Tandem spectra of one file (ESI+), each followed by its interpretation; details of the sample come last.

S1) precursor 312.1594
peakList = {227.0722: 100, 141.0689: (91, "C11H9+"), 169.0647: (80, "C12H9O+"), 112.0742: (32, "C6H10NO+"), 84.0812: (19, "C5H10N+"), 199.0754: (18, "C13H11O2+"), 84.0477: 15, 95.0751: 15, 136.1116: (14, "C9H14N+"), 171.0845: 14, 288.1841: 14, 254.1309: (13, "C17H18O2+•"), 87.1006: 12, 142.0745: 12, 83.0822: 11, 115.0521: 11, 228.0655: (11, "C13H10NO3+ (C6H12 lost)"), 258.1282: (11, "C19H16N+ (3 H2O lost)"), 206.0847: 10, 139.1165: 10, 197.0581: (9, "C13H9O2+"), 225.0459: 9, 265.1341: 9, 192.8663: 9, 215.1761: 9, 79.0505: 8, 161.0493: 8, 255.0670: 8, 199.1109: (8, "C14H15O+"), 157.0743: 8, 151.0352: 7, 170.0689: 7, 297.2205: 7, 275.2003: 6}
Annotation?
Composition C19H22NO3+; not identified further. Likely class: Benzodioxoles. RT 261 s.

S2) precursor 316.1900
peakList = {135.0438: (100, "C8H7O2+"), 316.1873: (73, "C19H26NO3+ (precursor)"), 86.0958: (28, "C5H12N+"), 131.0499: 23, 142.0266: 15, 149.0611: 14, 116.0560: 12, 231.1102: 11, 84.0783: 11, 129.0741: 10, 169.1445: 10, 161.0601: (10, "C10H9O2+"), 161.0955: (10, "C11H13O+"), 213.0991: 9, 109.0632: 9, 136.0474: 9, 194.1428: 9, 137.0566: 9, 286.9847: 9, 112.0828: 8, 120.0912: 8, 155.0862: 8, 87.0935: 8, 256.0731: 6, 182.0188: 6, 261.2207: 5}
Best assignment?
Likely formula C19H25NO3 ([M+H]+, ion C19H26NO3+). Likely class: Benzodioxoles. RT 265 s.

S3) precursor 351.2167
peakList = {99.0808: (100, "C6H11O+"), 333.2057: (66, "C20H29O4+ (H2O lost)"), 265.1471: 64, 351.2155: (63, "C20H31O5+ (precursor)"), 81.0691: (55, "C6H9+"), 277.1467: 43, 315.1952: (31, "C20H27O3+ (2 H2O lost)"), 247.1346: 22, 197.0855: 22, 209.0748: 21, 263.1682: 21, 191.0695: (18, "C11H11O3+"), 281.1664: 18, 264.1401: 14, 121.0638: (13, "C8H9O+"), 259.1322: 13, 95.0855: (12, "C7H11+"), 141.0534: (12, "C7H9O3+"), 83.0840: 12, 163.0721: 12, 283.1529: (12, "C15H23O5+ (C5H8 lost)"), 235.1335: (11, "C14H19O3+"), 221.0804: (10, "C12H13O4+"), 179.0757: 10, 205.1365: 10, 278.1448: 10, 189.1238: 9, 245.1532: (9, "C16H21O2+"), 190.0524: 8, 266.1265: 8, 79.0372: 8, 330.8763: 8, 135.0797: (7, "C9H11O+"), 263.1290: 7, 305.2185: 7, 349.2005: 7}
Annotation?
Likely formula C20H30O5 ([M+H]+, ion C20H31O5+). This scan alone may not settle the call. RT 269 s.

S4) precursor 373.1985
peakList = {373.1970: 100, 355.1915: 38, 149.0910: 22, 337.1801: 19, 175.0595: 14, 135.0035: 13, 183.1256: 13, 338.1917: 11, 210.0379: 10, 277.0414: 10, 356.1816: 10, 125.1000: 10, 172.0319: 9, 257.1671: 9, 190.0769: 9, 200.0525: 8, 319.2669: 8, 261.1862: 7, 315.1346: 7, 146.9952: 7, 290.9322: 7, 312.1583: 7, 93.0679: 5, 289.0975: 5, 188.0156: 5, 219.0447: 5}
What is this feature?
Tentative composition C20H30NaO5+. RT 269 s.

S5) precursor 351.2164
peakList = {99.0792: (100, "C6H11O+"), 333.2046: (50, "C20H29O4+ (H2O lost)"), 277.1414: (38, "C16H21O4+ (C4H10O lost)"), 351.2172: (35, "C20H31O5+ (precursor)"), 81.0694: (33, "C6H9+"), 265.1444: 31, 209.0783: 31, 315.1971: 20, 259.1343: 13, 334.2086: 11, 235.1344: 9, 253.1462: 9, 191.0689: (9, "C11H11O3+"), 207.1032: 8, 278.1486: 8, 263.1654: 7, 281.1711: 7, 210.0830: 6, 221.0781: 6, 335.2111: 6, 266.1430: 5, 197.0821: 5, 282.1826: 5, 215.1017: 5, 233.1153: (4, "C14H17O3+"), 245.1186: 4, 245.1565: 4, 113.0588: 4, 151.0399: 4, 193.0790: 4, 247.1357: 4, 316.1949: 4, 100.0784: 3, 195.1110: 3, 260.1309: 3, 283.1530: 3}
Best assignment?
Tentative composition C20H31O5+. This ion alone may not settle the call. RT 271 s.

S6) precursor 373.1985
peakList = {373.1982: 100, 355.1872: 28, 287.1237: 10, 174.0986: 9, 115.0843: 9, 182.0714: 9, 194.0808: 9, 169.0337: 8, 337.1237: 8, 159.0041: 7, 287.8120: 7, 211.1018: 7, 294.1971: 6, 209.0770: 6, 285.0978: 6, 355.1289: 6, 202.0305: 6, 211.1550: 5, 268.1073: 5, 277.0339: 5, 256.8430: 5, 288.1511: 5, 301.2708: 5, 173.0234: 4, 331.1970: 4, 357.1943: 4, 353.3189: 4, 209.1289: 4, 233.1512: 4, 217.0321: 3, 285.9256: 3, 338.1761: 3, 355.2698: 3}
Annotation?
Tentative composition C20H30NaO5+. RT 271 s.

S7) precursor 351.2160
peakList = {209.0814: (100, "C11H13O4+"), 99.0795: (86, "C6H11O+"), 277.1421: (82, "C16H21O4+ (C4H10O lost)"), 81.0696: (43, "C6H9+"), 265.1423: (43, "C15H21O4+ (C5H10O lost)"), 333.2041: (41, "C20H29O4+ (H2O lost)"), 191.0664: 29, 197.0786: 26, 260.1367: 23, 259.1345: 20, 203.0689: 18, 278.1463: 17, 208.1023: 15, 221.0808: (14, "C12H13O4+"), 210.0816: 13, 266.1352: 12, 195.0574: 11, 241.1285: 11, 100.0861: 10, 175.1058: 10, 229.1178: 10, 121.0642: (10, "C8H9O+"), 151.0685: 10, 297.1859: (9, "C20H25O2+ (3 H2O lost)"), 315.2023: 9, 247.1289: 8, 134.0760: 8, 163.0714: 8, 207.1024: 8, 235.1292: 8, 253.1451: 8, 149.0952: (8, "C10H13O+"), 149.1321: (8, "C11H17+"), 161.1350: 8, 123.0802: (7, "C8H11O+"), 263.1614: (7, "C16H23O3+ (C4H8O2 lost)")}
Identity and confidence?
Likely formula C20H30O5 ([M+H]+, ion C20H31O5+). This scan alone may not settle the call. RT 276 s.

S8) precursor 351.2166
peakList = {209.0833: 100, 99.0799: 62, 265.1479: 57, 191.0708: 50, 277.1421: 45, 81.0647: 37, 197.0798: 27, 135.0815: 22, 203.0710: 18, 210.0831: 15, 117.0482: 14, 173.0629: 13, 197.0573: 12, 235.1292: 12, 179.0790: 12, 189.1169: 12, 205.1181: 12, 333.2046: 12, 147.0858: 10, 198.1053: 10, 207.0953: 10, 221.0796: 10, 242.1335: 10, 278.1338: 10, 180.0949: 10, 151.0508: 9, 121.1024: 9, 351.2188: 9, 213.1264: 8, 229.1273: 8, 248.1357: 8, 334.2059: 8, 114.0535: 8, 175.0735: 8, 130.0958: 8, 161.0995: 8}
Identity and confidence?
Likely formula C20H30O5 ([M+H]+, ion C20H31O5+). Some main peaks are unassigned, so the spectrum may be mixed. RT 277 s.

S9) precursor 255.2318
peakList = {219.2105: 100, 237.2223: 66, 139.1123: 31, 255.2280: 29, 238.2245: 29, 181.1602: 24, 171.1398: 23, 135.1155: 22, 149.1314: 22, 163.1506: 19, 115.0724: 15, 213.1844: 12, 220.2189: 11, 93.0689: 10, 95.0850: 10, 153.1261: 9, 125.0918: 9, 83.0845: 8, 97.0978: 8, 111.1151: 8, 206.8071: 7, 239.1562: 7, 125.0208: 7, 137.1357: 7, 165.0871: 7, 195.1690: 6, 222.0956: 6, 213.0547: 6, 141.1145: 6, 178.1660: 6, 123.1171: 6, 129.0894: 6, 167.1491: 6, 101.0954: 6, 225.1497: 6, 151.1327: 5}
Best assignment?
Composition C16H31O2+; not identified further. RT 281 s.

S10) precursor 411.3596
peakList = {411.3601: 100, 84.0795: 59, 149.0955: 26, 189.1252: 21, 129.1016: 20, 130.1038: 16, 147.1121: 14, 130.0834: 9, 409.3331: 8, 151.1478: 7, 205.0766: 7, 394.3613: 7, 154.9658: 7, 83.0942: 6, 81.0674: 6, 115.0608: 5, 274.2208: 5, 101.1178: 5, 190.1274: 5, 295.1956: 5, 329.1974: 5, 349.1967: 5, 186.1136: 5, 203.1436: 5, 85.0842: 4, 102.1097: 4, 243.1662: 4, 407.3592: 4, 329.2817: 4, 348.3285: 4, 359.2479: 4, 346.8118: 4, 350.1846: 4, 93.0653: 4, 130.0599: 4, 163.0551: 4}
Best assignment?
Low-mass fragments fit 151.1478 C11H19+, 147.1121 C6H15N2O2+, 84.0795 C5H10N+. RT 282 s.

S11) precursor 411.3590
peakList = {411.3579: (100, "C24H47N2O3+ (precursor)"), 129.1012: (14, "C6H13N2O+"), 84.0799: (11, "C5H10N+"), 147.1116: (9, "C6H15N2O2+"), 149.0957: (6, "C10H13O+"), 189.1273: (6, "C13H17O+"), 130.0841: 6, 393.3507: 2, 175.1062: (2, "C7H15N2O3+"), 409.3398: 2, 93.0728: 2, 394.3422: 2, 217.1649: 1, 190.1295: 1, 387.2664: 1, 341.1936: 1, 203.1385: (1, "C9H19N2O3+"), 409.2288: 1, 409.2700: 1, 83.0843: (1, "C6H11+"), 101.1054: 1, 107.0870: 1, 247.2383: (1, "C13H31N2O2+"), 350.2103: 1, 219.1719: 1, 118.0851: (1, "C5H12NO2+"), 405.7532: 1, 153.0910: (1, "C9H13O2+"), 265.2342: 1, 102.0858: 1, 362.1764: 1, 137.1174: 1, 299.2138: 1, 375.3291: 1, 391.2148: 1, 113.0575: 1}
Identity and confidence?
Likely formula C24H46N2O3 ([M+H]+, ion C24H47N2O3+). Likely class: Carboxylic acids and derivatives. This scan alone may not settle the call. RT 283 s.

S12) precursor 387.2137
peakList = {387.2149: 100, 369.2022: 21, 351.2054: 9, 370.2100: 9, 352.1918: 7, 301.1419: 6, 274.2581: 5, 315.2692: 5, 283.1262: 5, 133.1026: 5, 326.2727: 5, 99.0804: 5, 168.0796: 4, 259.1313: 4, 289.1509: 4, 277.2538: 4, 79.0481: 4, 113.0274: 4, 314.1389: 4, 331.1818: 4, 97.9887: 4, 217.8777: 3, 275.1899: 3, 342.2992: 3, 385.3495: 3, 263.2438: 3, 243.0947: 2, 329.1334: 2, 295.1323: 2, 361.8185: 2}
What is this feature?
Tentative composition C21H32NaO5+. RT 288 s.

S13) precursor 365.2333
peakList = {99.0796: (100, "C6H11O+"), 347.2225: (95, "C21H31O4+ (H2O lost)"), 291.1596: (63, "C17H23O4+ (C4H10O lost)"), 223.0970: (52, "C12H15O4+"), 279.1574: (52, "C16H23O4+ (C5H10O lost)"), 81.0684: 48, 365.2325: (40, "C21H33O5+ (precursor)"), 329.2126: 39, 292.1598: 19, 348.2206: 18, 211.0974: 18, 277.1423: (13, "C16H21O4+ (C5H12O lost)"), 280.1599: 11, 207.1015: (11, "C12H15O3+"), 235.0988: 11, 209.0802: (10, "C11H13O4+"), 263.1672: 10, 205.0864: (9, "C12H13O3+"), 267.1562: 9, 261.1451: 8, 85.0631: 7, 189.0987: 7, 281.1764: 6, 330.2138: 6, 195.0977: 6, 187.0791: 5, 268.1679: 5, 177.0865: 5, 143.0891: 5, 247.1355: 4, 249.1558: 4, 107.0490: (4, "C7H7O+"), 255.1364: 4, 273.1497: 4, 155.0378: 4, 217.0902: 4}
Best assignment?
Likely formula C21H32O5 ([M+H]+, ion C21H33O5+). RT 289 s.
Possible structures for C21H32O5 [M+H]+ (probability): CC(C)=CCC(O)C1(O)C(O)=C(C(=O)CC(C)C)C(=O)C1CC=C(C)C (15%); CC(C)=CCC1=C(O)C(O)(CCC(C)C)C(=O)C(C(=O)CC(C)C)=C1O (11%); something else (74%)

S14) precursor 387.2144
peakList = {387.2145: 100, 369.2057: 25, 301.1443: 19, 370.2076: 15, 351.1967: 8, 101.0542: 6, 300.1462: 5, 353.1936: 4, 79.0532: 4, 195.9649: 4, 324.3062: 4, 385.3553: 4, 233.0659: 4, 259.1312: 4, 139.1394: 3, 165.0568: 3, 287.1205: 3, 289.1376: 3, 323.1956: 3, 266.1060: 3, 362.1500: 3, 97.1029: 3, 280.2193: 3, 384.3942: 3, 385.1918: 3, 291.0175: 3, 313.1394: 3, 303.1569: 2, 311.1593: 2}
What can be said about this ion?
Tentative composition C21H32NaO5+. RT 289 s.

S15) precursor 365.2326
peakList = {365.2325: (100, "C21H33O5+ (precursor)"), 347.2215: (97, "C21H31O4+ (H2O lost)"), 99.0797: (86, "C6H11O+"), 223.0977: 53, 81.0686: (51, "C6H9+"), 279.1596: (51, "C16H23O4+ (C5H10O lost)"), 291.1599: (47, "C17H23O4+ (C4H10O lost)"), 211.0924: 16, 263.1631: (14, "C16H23O3+"), 267.1600: (13, "C15H23O4+ (C6H10O lost)"), 249.1511: 13, 329.2118: (12, "C21H29O3+ (2 H2O lost)"), 235.0968: (11, "C13H15O4+"), 292.1573: 11, 348.2246: 10, 207.1028: 10, 277.1433: (9, "C16H21O4+ (C5H12O lost)"), 280.1645: 9, 273.1521: 7, 245.1535: (7, "C16H21O2+"), 281.1766: 7, 261.1463: (7, "C16H21O3+"), 224.0983: 6, 349.2227: 6, 193.0843: (6, "C11H13O3+"), 205.0838: (6, "C12H13O3+"), 330.2103: 5, 259.1297: 5, 105.0676: 5, 193.1345: 4, 247.1369: 4, 311.1909: 4, 297.1721: 4, 287.1593: 4, 85.0613: 4, 79.0556: 3}
Which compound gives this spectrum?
Likely formula C21H32O5 ([M+H]+, ion C21H33O5+). RT 290 s.
Possible structures for C21H32O5 [M+H]+ (probability): CC(C)=CCC(O)C1(O)C(O)=C(C(=O)CC(C)C)C(=O)C1CC=C(C)C (15%); CC(C)=CCC1=C(O)C(O)(CCC(C)C)C(=O)C(C(=O)CC(C)C)=C1O (11%); something else (74%)

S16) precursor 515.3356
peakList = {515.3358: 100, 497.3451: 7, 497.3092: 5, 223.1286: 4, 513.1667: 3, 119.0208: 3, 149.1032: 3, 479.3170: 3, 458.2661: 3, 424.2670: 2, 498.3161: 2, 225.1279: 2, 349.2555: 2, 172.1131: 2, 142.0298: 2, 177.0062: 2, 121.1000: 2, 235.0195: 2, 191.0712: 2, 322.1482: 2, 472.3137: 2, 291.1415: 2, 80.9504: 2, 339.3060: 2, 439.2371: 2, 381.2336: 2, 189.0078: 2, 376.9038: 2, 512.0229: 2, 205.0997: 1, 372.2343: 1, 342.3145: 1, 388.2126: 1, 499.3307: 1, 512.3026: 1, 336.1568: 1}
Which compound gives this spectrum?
Tentative composition C29H48NaO6+. This ion alone may not settle the call. RT 290 s.

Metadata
Species: Homo sapiens
Mass spectrometer: maXis
Method: reverse phase C18, ESI positive, maXis II
Extract: methanol-water (1:1)
Clinical group: healthy
Material: feces
Data set: twin study
Keywords: fecal, NAFLD, twins
Repository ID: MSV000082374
